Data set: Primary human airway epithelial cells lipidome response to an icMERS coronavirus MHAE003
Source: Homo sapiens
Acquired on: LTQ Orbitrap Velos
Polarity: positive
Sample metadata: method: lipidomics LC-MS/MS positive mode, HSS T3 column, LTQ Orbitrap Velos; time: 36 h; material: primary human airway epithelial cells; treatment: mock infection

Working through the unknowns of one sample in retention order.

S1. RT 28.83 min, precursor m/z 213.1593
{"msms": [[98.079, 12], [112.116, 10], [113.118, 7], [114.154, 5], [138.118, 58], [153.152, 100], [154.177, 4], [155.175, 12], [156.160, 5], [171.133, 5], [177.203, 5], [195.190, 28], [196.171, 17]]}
Composition C11H21N2O2+; not identified further. This scan alone may not settle the call. Some main peaks are unassigned, so the spectrum may be mixed.

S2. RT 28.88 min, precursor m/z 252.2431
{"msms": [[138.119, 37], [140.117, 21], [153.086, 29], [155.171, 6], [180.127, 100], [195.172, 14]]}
Composition C15H30N3+; not identified further. This scan alone may not settle the call. Some main peaks are unassigned, so the spectrum may be mixed.

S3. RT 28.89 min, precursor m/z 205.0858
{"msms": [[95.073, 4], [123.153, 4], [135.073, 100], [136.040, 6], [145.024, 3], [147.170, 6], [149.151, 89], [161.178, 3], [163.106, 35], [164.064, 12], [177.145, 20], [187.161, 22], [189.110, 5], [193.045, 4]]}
Tentative composition C12H13O3+. This scan alone may not settle the call. Some main peaks are unassigned, so the spectrum may be mixed.

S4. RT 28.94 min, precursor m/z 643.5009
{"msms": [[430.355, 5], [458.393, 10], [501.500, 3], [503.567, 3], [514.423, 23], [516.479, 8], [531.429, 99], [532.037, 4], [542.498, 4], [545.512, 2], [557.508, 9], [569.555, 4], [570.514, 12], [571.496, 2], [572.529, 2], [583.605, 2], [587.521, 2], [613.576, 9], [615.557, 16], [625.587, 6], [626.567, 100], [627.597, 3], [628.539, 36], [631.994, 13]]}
Reads as inorganic or metal-containing ion. This scan alone may not settle the call.

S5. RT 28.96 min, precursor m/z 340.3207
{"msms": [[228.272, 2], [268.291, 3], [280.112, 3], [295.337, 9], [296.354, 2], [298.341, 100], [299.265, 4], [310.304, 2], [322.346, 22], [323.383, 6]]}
Tentative composition C21H42NO2+. This scan alone may not settle the call. Some main peaks are unassigned, so the spectrum may be mixed.

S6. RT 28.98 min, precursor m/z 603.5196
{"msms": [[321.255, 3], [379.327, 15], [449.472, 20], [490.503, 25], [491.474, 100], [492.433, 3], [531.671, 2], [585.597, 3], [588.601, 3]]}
Reads as inorganic or metal-containing ion. This scan alone may not settle the call.

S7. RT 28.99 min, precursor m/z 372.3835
{"msms": [[123.132, 2], [144.042, 2], [158.139, 2], [203.072, 2], [246.304, 5], [260.272, 4], [267.230, 2], [268.323, 2], [274.247, 2], [282.336, 5], [283.317, 10], [284.325, 4], [288.233, 4], [295.196, 4], [297.276, 2], [302.377, 4], [310.348, 6, "C21H44N+ loss of C2H6O2"], [311.304, 9], [312.290, 8], [314.325, 4], [316.219, 10], [326.401, 3], [327.402, 4], [329.305, 4], [330.133, 9], [336.414, 9], [337.321, 4], [340.322, 2], [353.355, 5], [354.374, 100, "C23H48NO+ loss of H2O"], [355.250, 23], [356.019, 3]]}
Tentative composition C23H50NO2+.

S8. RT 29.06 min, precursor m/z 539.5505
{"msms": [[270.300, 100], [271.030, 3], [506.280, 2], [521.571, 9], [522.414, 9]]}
Tentative composition C34H71N2O2+. This scan alone may not settle the call. Some main peaks are unassigned, so the spectrum may be mixed.

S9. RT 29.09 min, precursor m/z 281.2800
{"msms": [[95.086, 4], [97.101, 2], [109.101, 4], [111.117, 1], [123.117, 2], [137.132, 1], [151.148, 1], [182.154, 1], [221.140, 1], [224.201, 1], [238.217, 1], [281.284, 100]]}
No formula scored well. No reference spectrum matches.

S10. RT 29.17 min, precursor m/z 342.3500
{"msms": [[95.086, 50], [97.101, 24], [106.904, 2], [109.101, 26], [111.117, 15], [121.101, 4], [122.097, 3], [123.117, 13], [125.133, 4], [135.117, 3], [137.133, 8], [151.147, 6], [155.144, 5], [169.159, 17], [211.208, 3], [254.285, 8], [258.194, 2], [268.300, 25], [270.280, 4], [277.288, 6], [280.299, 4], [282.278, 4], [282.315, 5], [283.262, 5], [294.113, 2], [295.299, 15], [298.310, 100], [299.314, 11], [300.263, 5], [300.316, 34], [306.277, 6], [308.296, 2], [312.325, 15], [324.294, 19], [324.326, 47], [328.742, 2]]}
By mass alone: 155.144 C10H19O+, 137.133 C10H17+, 123.117 C9H15+, 111.117 C8H15+, 109.101 C8H13+, 97.101 C7H13+, 95.086 C7H11+. No formula scored well. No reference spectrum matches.

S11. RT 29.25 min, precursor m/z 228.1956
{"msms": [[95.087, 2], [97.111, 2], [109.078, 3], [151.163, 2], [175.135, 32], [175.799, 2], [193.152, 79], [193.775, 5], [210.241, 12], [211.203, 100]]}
Tentative composition C13H26NO2+. Some main peaks are unassigned, so the spectrum may be mixed.

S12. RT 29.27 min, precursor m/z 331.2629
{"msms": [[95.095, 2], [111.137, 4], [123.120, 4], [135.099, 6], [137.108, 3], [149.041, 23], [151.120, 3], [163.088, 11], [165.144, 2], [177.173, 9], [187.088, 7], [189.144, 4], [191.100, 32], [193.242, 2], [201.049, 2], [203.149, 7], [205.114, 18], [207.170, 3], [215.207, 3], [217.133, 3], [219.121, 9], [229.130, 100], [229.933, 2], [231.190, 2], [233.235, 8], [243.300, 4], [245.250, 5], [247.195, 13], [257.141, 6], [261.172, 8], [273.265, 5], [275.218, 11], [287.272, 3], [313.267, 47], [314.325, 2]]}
Composition C22H35O2+; not identified further. This scan alone may not settle the call. Some main peaks are unassigned, so the spectrum may be mixed.

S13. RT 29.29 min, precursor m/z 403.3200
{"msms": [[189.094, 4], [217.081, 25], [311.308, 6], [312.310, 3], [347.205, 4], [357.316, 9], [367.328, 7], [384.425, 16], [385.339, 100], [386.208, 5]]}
Tentative composition C26H43O3+. This scan alone may not settle the call. Some main peaks are unassigned, so the spectrum may be mixed.

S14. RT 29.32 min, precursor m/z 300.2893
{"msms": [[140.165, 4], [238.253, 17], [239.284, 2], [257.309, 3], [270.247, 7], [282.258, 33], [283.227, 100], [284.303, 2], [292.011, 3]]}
Composition C18H38NO2+; not identified further. Some main peaks are unassigned, so the spectrum may be mixed.

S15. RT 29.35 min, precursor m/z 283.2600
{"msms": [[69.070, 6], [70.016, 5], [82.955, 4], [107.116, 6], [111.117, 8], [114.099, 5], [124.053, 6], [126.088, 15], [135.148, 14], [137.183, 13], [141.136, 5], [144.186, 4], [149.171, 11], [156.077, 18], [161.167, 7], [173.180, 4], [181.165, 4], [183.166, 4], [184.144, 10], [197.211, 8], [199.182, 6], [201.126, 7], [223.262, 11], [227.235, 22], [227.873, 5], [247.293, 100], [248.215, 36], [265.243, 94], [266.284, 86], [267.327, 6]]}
By mass alone: 69.070 C5H9+. No formula scored well. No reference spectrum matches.

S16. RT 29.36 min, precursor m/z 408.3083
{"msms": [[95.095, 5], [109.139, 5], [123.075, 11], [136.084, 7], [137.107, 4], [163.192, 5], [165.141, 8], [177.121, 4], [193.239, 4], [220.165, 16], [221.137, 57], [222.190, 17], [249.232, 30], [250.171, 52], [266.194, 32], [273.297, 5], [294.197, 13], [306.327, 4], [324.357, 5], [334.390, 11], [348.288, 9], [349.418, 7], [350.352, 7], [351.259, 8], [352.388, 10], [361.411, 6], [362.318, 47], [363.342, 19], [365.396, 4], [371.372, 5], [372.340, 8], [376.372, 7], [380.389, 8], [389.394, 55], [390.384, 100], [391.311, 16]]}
Tentative composition C24H42NO4+. This scan alone may not settle the call. Some main peaks are unassigned, so the spectrum may be mixed.
